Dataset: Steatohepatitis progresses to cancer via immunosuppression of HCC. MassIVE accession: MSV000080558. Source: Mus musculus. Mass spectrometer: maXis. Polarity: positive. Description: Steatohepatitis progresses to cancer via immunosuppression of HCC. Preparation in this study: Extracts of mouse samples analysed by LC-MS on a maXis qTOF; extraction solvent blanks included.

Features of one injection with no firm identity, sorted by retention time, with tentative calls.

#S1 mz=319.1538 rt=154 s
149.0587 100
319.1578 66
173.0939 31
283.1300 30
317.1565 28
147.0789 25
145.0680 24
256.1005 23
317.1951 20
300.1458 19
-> Unassigned.

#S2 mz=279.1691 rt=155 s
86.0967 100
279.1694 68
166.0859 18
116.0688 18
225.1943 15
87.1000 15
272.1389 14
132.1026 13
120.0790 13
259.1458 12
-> C15H23N2O3+; most likely C15H22N2O3 as [M+H]+. No structure assigned. Likely class: Carboxylic acids and derivatives. (p = 0.83).
Annotated peaks: m/z 86.0967 C5H12N+; m/z 132.1026 C6H14NO2+; m/z 166.0859 C9H12NO2+; m/z 279.1694 precursor

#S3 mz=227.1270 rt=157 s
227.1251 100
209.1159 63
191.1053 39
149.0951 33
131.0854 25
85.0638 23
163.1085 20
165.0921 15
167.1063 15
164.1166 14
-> Neutral losses: H2O to 209.1159, 2 H2O to 191.1053, C2H4O2 to 167.1063.

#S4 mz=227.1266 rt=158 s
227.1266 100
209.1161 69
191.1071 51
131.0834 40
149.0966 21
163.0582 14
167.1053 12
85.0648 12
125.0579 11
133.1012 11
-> Ion formula probably C12H19O4+.

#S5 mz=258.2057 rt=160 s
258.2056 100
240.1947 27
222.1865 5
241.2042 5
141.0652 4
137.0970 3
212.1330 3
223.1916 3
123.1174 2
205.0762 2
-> C14H28NO3+; most likely C14H27NO3 as [M+H]+. No structure assigned. (p = 0.84).
Annotated peaks: m/z 123.1174 C9H15+; m/z 240.1947 C14H26NO2+; m/z 258.2056 precursor

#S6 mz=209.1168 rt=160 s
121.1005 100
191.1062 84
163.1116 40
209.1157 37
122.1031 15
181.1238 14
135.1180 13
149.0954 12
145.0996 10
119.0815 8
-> Ion formula C12H17O3+; adduct and structure open. This scan alone may not settle the call. (p = 0.98).
Annotated peaks: m/z 121.1005 C9H13+; m/z 149.0954 C10H13O+; m/z 163.1116 C11H15O+; m/z 191.1062 C12H15O2+; m/z 209.1157 precursor

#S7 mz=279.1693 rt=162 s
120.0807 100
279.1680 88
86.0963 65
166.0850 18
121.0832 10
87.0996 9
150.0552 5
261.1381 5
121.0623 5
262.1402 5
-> [M+H]+ of C15H22N2O3; a weak lead is H-Leu-Phe-OH, CC(C)CC(N)C(=O)NC(Cc1ccccc1)C(=O)O or something close to it. Likely class: Carboxylic acids and derivatives. This scan alone may not settle the call. (p = 0.64).
Candidates for C15H22N2O3 [M+H]+, with the chance of each: H-Leu-Phe-OH, CC(C)CC(N)C(=O)NC(Cc1ccccc1)C(=O)O: 0.31; H-Ile-Phe, CCC(C)C(N)C(=O)NC(Cc1ccccc1)C(=O)O: 0.07; not listed: 0.62
Annotated peaks: m/z 86.0963 C5H12N+; m/z 120.0807 C8H10N+; m/z 150.0552 C8H8NO2+; m/z 166.0850 C9H12NO2+; m/z 279.1680 precursor

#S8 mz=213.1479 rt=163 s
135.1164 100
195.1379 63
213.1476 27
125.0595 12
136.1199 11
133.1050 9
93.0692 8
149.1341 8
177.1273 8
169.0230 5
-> C12H21O3+; most likely C12H20O3 as [M+H]+. No structure assigned. This scan alone may not settle the call. (p = 0.92).
Candidates for C12H20O3 [M+H]+, with the chance of each: cucurbic acid, CCC=CCC1C(O)CCC1CC(=O)O: 0.24; not listed: 0.76
Annotated peaks: m/z 93.0692 C7H9+; m/z 125.0595 C7H9O2+; m/z 135.1164 C10H15+; m/z 177.1273 C12H17O+; m/z 195.1379 C12H19O2+; m/z 213.1476 precursor

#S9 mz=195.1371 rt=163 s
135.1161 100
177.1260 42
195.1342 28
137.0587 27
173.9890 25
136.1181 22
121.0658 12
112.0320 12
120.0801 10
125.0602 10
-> Neutral losses: H2O to 177.1260, C2H4O2 to 135.1161. Formula candidates: C12H19O2+ 0.89. Assuming C12H19O2+: main product ions: 177.1260 C12H17O+, 137.0587 C8H9O2+, 135.1161 C10H15+, 125.0602 C7H9O2+.

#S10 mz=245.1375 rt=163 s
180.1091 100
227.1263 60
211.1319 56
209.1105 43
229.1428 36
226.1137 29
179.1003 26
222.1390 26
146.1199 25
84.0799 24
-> Neutral losses: H2O to 227.1263. By mass alone: 84.0799 C5H10N+.

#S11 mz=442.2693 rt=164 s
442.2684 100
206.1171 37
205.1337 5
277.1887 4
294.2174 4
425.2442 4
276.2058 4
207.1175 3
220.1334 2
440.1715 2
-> C25H36N3O4+; most likely C25H35N3O4 as [M+H]+. No structure assigned. Likely class: Phenols. (p = 0.84).
Candidates for C25H35N3O4 [M+H]+, with the chance of each: NCCCCN(CCCNC(=O)CCc1ccc(O)cc1)C(=O)CCc1ccc(O)cc1 (in silico): 0.11; O=C(CCc1ccc(O)cc1)NCCCCNCCCNC(=O)CCc1ccc(O)cc1 (in silico): 0.05; not listed: 0.84
Annotated peaks: m/z 205.1337 C12H17N2O+; m/z 206.1171 C12H16NO2+; m/z 220.1334 C13H18NO2+; m/z 276.2058 C16H26N3O+; m/z 277.1887 C16H25N2O2+; m/z 294.2174 C16H28N3O2+; m/z 425.2442 C25H33N2O4+; m/z 442.2684 precursor

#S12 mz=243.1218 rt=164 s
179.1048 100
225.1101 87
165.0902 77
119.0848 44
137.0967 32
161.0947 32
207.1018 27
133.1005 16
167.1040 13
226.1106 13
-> Ion formula C12H19O5+; adduct and structure open. This scan alone may not settle the call.

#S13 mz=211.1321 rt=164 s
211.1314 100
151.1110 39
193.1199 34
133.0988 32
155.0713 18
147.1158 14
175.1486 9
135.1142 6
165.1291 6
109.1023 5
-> Ion formula C12H19O3+; adduct and structure open. This scan alone may not settle the call.

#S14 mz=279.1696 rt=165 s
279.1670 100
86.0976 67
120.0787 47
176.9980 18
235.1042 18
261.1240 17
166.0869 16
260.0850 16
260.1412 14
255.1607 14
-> Unassigned.

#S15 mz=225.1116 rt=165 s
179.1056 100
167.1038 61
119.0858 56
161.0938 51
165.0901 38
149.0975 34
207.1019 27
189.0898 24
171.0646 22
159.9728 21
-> Ion formula C12H17O4+; adduct and structure open.

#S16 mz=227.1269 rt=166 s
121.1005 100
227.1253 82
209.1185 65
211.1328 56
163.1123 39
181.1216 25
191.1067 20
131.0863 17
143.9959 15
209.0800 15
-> Neutral losses: 2 H2O to 191.1067, CH2O2 to 181.1216. By mass alone: 163.1123 C11H15O+, 121.1005 C9H13+.

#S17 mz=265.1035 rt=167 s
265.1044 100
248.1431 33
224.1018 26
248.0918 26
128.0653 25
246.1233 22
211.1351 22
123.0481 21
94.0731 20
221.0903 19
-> Ion formula probably C12H18NaO5+. This ion alone may not settle the call. Much of the strong signal is not assigned to this ion.

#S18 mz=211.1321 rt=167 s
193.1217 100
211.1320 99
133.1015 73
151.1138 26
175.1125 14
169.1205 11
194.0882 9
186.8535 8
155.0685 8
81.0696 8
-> C12H19O3+; most likely C12H18O3 as [M+H]+. No structure assigned. (p = 0.85).
Annotated peaks: m/z 81.0696 C6H9+; m/z 133.1015 C10H13+; m/z 175.1125 C12H15O+; m/z 193.1217 C12H17O2+; m/z 211.1320 precursor

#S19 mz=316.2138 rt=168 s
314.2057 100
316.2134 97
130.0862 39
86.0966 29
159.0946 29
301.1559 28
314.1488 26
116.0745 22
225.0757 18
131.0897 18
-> Ion formula probably C16H30NO5+. This spectrum alone may not be enough to confirm it. Much of the strong signal is not assigned to this ion.

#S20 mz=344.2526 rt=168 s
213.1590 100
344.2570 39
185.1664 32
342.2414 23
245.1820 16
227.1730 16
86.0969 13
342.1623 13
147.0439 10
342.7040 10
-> C17H34N3O4+; most likely C17H33N3O4 as [M+H]+. No structure assigned. This scan alone may not settle the call. (p = 0.72).
Candidates for C17H33N3O4 [M+H]+, with the chance of each: Val-Ile-Ile, CCC(C)C(NC(=O)C(NC(=O)C(N)C(C)C)C(C)CC)C(=O)O: 0.25; Val-Ile-Leu, CCC(C)C(NC(=O)C(N)C(C)C)C(=O)NC(CC(C)C)C(=O)O: 0.05; Ile-Val-Ile, CCC(C)C(N)C(=O)NC(C(=O)NC(C(=O)O)C(C)CC)C(C)C: 0.03; Ile-Val-Leu, CCC(C)C(N)C(=O)NC(C(=O)NC(CC(C)C)C(=O)O)C(C)C: 0.03; Leu-Val-Ile, CCC(C)C(NC(=O)C(NC(=O)C(N)CC(C)C)C(C)C)C(=O)O: 0.03; not listed: 0.61
Annotated peaks: m/z 86.0969 C5H12N+; m/z 147.0439 C9H7O2+; m/z 213.1590 C11H21N2O2+; m/z 344.2570 precursor

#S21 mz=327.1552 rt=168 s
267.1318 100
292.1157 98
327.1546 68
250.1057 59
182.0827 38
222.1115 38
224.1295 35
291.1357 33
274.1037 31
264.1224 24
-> Ion formula probably C15H23N2O6+. (p = 0.52).
Annotated peaks: m/z 182.0827 C12H10N2+•; m/z 222.1115 C12H16NO3+; m/z 250.1057 C13H16NO4+; m/z 264.1224 C14H18NO4+; m/z 267.1318 C13H19N2O4+; m/z 292.1157 C15H18NO5+; m/z 327.1546 precursor

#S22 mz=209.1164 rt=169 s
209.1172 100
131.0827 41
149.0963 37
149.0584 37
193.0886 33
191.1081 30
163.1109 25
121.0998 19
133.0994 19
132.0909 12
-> Ion formula C12H17O3+; adduct and structure open.

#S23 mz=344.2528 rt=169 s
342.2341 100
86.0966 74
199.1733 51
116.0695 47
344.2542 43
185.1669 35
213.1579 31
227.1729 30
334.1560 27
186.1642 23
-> Ion formula C17H34N3O4+; adduct and structure open. This scan alone may not settle the call. Much of the strong signal is not assigned to this ion.

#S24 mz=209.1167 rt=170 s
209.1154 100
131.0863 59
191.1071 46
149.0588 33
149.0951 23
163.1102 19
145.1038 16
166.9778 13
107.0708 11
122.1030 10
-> Neutral losses: H2O to 191.1071, CH2O2 to 163.1102, C2H4O2 to 149.0951. Formula candidates: C12H17O3+ 0.89. Assuming C12H17O3+: main product ions: 191.1071 C12H15O2+, 149.0951 C10H13O+, 149.0588 C9H9O2+, 131.0863 C10H11+, 107.0708 C4H11O3+.

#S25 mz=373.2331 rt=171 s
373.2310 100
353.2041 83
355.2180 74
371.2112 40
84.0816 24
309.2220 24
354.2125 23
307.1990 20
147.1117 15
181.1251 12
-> By mass alone: 147.1117 C6H15N2O2+, 84.0816 C5H10N+.

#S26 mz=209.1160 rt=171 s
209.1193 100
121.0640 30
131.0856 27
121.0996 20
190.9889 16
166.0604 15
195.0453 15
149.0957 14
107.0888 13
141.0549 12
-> Neutral losses: C2H4O2 to 149.0957. By mass alone: 141.0549 C7H9O3+, 131.0856 C10H11+.

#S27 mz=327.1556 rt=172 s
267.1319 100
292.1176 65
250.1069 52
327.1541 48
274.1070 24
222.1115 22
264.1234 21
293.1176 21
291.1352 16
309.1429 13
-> Ion formula probably C15H23N2O6+. (p = 0.52).
Annotated peaks: m/z 222.1115 C12H16NO3+; m/z 250.1069 C13H16NO4+; m/z 264.1234 C14H18NO4+; m/z 267.1319 C13H19N2O4+; m/z 274.1070 C15H16NO4+; m/z 291.1352 C15H19N2O4+; m/z 292.1176 C15H18NO5+; m/z 309.1429 C15H21N2O5+; m/z 327.1541 precursor

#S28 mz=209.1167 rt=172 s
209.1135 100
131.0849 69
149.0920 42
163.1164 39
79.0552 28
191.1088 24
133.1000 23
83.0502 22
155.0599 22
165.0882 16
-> By mass alone: 131.0849 C10H11+, 79.0552 C6H7+.

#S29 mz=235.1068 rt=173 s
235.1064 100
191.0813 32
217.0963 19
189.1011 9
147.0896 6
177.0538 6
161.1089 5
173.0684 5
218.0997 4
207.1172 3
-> [M+H]+ of C12H14N2O3; best candidate, uncertain: 4-(2-hydroxyethyl)-6,7-dimethyl-1H-quinoxaline-2,3-dione, Cc1cc2[nH]c(=O)c(=O)n(CCO)c2cc1C. (p = 0.51).
Candidates for C12H14N2O3 [M+H]+, with the chance of each: 4-(2-hydroxyethyl)-6,7-dimethyl-1H-quinoxaline-2,3-dione, Cc1cc2[nH]c(=O)c(=O)n(CCO)c2cc1C: 0.51; not listed: 0.49
Annotated peaks: m/z 177.0538 C10H9O3+; m/z 189.1011 C11H13N2O+; m/z 191.0813 C10H11N2O2+; m/z 217.0963 C12H13N2O2+; m/z 235.1064 precursor

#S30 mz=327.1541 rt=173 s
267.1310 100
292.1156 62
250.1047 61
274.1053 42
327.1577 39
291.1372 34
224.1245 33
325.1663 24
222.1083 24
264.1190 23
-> Ion formula C15H23N2O6+; adduct and structure open. This scan alone may not settle the call.

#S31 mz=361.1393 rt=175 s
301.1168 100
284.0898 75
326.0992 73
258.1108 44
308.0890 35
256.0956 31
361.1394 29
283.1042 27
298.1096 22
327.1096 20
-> Ion formula probably C18H21N2O6+. This scan alone may not settle the call. (p = 0.78).
Annotated peaks: m/z 256.0956 C15H14NO3+; m/z 258.1108 C15H16NO3+; m/z 283.1042 C13H17NO6+•; m/z 284.0898 C16H14NO4+; m/z 301.1168 C16H17N2O4+; m/z 308.0890 C18H14NO4+; m/z 327.1096 C18H17NO5+•; m/z 361.1394 precursor

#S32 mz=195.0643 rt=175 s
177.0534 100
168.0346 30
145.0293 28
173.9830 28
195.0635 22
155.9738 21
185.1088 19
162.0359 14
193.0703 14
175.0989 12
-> Ion formula probably C10H11O4+.

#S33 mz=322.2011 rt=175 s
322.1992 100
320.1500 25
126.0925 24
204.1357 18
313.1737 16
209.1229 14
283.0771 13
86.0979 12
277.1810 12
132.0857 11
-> Ion formula probably C18H28NO4+.

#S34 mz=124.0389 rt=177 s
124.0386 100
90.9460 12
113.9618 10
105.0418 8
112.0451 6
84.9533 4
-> Ion formula probably C6H6NO2+.
